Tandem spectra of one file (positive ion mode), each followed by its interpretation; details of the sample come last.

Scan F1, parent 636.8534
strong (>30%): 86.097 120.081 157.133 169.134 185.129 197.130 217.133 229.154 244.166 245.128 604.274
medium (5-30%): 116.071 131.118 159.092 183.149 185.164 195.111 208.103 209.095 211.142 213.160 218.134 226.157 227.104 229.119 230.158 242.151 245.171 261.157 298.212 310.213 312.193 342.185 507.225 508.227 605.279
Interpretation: Small ions: 116.071 C5H10NO2+, 86.097 C5H12N+. Eluted at 3.9 min.

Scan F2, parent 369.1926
strong (>30%): 210.103 [C13H12N3+] 252.150 [C16H18N3+] 369.192 [precursor]
medium (5-30%): 182.084 197.095 [C14H13O+] 198.102 [C12H12N3+] 236.119 [C15H14N3+] 237.125 253.153 256.109 298.155 [C17H20N3O2+] 323.186 [C19H23N4O+]
weak (<5%): 169.076 183.090 196.087 211.107 238.133
Interpretation: Likely formula C20H24N4O3 ([M+H]+, ion C20H25N4O3+). Class: Carboxylic acids and derivatives. Estimated probability 0.84. Eluted at 3.9 min.

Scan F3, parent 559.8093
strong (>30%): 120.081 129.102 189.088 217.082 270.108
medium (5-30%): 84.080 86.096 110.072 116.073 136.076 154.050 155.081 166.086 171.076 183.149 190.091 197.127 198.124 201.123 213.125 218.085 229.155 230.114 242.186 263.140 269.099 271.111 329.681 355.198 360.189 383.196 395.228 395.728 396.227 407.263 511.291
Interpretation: Small ions: 86.096 C5H12N+, 84.080 C5H10N+. Eluted at 3.9 min.

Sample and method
Source given for the study: environmental samples
Acquired on: maXis
Preparation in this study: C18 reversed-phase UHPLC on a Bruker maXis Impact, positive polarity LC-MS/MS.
Setting: cave
Material: bacterial isolate
Data set: Cave Bacteria Metabolic Profiling
